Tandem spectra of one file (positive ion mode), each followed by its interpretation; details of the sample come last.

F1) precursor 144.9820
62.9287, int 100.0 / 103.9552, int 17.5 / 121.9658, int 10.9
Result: Likely inorganic or metal-containing ion. Retention 872 s.

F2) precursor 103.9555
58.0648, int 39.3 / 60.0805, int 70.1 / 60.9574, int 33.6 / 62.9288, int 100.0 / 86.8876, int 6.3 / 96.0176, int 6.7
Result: Unknown. Retention 873 s.

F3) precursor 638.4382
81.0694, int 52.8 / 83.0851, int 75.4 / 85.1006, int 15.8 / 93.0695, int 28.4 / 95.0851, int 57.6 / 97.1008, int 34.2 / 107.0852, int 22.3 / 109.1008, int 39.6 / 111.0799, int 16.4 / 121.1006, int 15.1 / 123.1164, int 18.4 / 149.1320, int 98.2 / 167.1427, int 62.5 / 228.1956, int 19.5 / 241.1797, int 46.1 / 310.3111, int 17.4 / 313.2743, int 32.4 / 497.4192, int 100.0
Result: Fragment formulas: 497.4192 C30H57O5+, 167.1427 C11H19O+, 149.1320 C11H17+, 95.0851 C7H11+, 83.0851 C6H11+, 81.0694 C6H9+. Tentatively the lipid PE 27:0;O (C32H64NO9P, [M+H]+). Retention 875 s.

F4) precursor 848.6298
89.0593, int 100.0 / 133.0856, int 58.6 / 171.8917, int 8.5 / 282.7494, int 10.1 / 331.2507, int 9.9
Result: Low-mass fragments fit 133.0856 C6H13O3+, 89.0593 C4H9O2+. Often a marker: 133.0856 (polyethylene glycol unit), 89.0593 (polyethylene glycol unit); isomers are possible. Retention 885 s.

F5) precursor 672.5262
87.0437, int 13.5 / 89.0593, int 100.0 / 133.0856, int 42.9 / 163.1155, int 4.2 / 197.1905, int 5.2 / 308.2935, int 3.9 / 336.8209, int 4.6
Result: Likely formula C34H70O11 ([M+NH4]+, ion C34H74NO11+). Likely class: Organooxygen compounds. Retention 887 s.
Ranked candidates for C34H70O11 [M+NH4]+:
- 0.28 CCCCCCCCCCCCCCOCCOCCOCCOCCOCCOCCOCCOCCOCCOCCO
- 0.05 CCCCCCCCCCCCC(C)OCCOCCOCCOCCOCCOCCOCCOCCOCCOCCO (in silico)
- 0.67 other

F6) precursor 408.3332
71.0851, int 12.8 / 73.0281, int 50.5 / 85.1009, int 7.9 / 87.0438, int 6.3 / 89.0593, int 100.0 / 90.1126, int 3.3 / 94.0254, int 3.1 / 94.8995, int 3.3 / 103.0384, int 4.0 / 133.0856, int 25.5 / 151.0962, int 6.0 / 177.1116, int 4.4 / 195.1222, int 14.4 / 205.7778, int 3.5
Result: [M+NH4]+ of C21H42O6; a weak lead is 2-[2-[2-(2-dodecoxyethoxy)ethoxy]ethoxy]ethyl formate, CCCCCCCCCCCCOCCOCCOCCOCCOC=O or something close to it. Retention 891 s.
Ranked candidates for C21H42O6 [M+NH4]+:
- 0.68 2-[2-[2-(2-dodecoxyethoxy)ethoxy]ethoxy]ethyl formate, CCCCCCCCCCCCOCCOCCOCCOCCOC=O
- 0.32 other

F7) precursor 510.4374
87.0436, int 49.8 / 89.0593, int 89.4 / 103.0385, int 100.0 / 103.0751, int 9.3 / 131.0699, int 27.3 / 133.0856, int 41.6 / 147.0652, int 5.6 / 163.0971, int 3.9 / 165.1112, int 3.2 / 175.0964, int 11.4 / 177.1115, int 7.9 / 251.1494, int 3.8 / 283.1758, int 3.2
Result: Peaks explained: 103.0385 C4H7O3+, 87.0436 C4H7O2+. [M+NH4]+ of C27H56O7; a weak lead is CCCCCCCCCCCCCCCOCCOCCOCCOCCOCCOCCO or something close to it. Likely class: Organooxygen compounds. Retention 891 s.
Ranked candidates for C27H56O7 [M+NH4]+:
- 0.68 CCCCCCCCCCCCCCCOCCOCCOCCOCCOCCOCCO
- 0.32 other

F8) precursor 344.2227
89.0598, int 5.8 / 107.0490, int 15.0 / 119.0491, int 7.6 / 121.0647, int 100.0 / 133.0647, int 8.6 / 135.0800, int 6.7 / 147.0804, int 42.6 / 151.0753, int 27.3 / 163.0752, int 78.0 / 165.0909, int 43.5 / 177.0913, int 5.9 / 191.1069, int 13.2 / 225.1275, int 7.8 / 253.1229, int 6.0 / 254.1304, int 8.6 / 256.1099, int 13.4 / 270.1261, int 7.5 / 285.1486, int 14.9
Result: Neutral losses: C3H9N to 285.1486. Ion formula probably C21H30NO3+. Retention 891 s.

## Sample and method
Source: Piper fimbriulatum
Sample metadata: method: Orbitrap ID-X, LC-MS/MS
Data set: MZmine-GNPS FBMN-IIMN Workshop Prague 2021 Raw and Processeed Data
